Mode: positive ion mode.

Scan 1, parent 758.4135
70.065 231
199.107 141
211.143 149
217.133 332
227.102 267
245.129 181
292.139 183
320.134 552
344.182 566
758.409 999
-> Low-mass fragments fit 70.065 C4H8N+. Commonly read as 70.065 (proline immonium), though other structures fit. Retention 5.8 min.

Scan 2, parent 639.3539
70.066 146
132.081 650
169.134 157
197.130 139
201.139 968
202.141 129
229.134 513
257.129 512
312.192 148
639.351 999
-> Low-mass fragments fit 169.134 C9H17N2O+, 132.081 C9H10N+. Retention 5.8 min.

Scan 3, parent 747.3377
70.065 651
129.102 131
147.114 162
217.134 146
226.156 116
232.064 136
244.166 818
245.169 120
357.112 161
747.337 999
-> Low-mass fragments fit 129.102 C6H13N2O+, 70.065 C4H8N+. Commonly read as 70.065 (proline immonium), though other structures fit. Retention 5.7 min.

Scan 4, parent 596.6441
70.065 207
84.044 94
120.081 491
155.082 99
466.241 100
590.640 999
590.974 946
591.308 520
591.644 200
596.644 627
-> Low-mass fragments fit 155.082 C7H11N2O2+, 120.081 C8H10N+, 84.044 C4H6NO+, 70.065 C4H8N+. Commonly read as 120.081 (phenylalanine immonium), 70.065 (proline immonium), though other structures fit. Retention 5.9 min.

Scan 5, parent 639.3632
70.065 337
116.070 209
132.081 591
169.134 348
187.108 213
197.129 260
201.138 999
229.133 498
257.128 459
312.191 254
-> Low-mass fragments fit 132.081 C9H10N+, 116.070 C5H10NO2+, 70.065 C4H8N+. Commonly read as 70.065 (proline immonium), though other structures fit. Retention 5.8 min.

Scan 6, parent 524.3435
70.065 471 C4H8N+
86.097 141 C5H12N+
116.071 285 C5H10NO2+
169.134 999 C9H17N2O+
185.165 170 C10H21N2O+
197.129 450 C10H17N2O2+
312.193 671 C17H28O5+•
400.167 169
409.281 214 C21H37N4O4+
524.345 361 C26H46N5O6+ precursor
-> Tentatively CC(C)CC(NC(=O)C(N)C(C)C)C(=O)N1CCCC1C(=O)NC(C(=O)N1CCCC1C(=O)O)C(C)C or a related isomer (C26H45N5O6, [M+H]+). Class: Polypeptides. Retention 5.9 min.
Ranked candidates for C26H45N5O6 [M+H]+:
CC(C)CC(NC(=O)C(N)C(C)C)C(=O)N1CCCC1C(=O)NC(C(=O)N1CCCC1C(=O)O)C(C)C (0.41)
CCC(C)C(NC(=O)C(N)C(C)C)C(=O)N1CCCC1C(=O)NC(C(=O)N1CCCC1C(=O)O)C(C)C (in silico) (0.03)
not listed (0.56)

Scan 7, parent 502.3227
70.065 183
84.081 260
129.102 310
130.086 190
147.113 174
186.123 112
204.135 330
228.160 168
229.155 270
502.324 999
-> Low-mass fragments fit 147.113 C6H15N2O2+, 130.086 C6H12NO2+, 129.102 C6H13N2O+, 84.081 C5H10N+, 70.065 C4H8N+. Commonly read as 84.081 (lysine or pipecolate immonium), 70.065 (proline immonium), though other structures fit. Formula candidates: C23H44N5O7+ (score 0.20, explains 89%). Retention 5.9 min.

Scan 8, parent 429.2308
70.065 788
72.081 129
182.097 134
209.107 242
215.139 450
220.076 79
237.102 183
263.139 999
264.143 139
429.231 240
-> Low-mass fragments fit 72.081 C4H10N+, 70.065 C4H8N+. Commonly read as 70.065 (proline immonium), though other structures fit. Retention 5.7 min.

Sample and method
Sample origin: Burkholderia
MS platform: impact
This injection: medium: LB; strain: Burkholderia multivorans CF-1; time: 48 h; extract: solid-phase extraction
Study: Burkholderia trimethoprim LB
Accession: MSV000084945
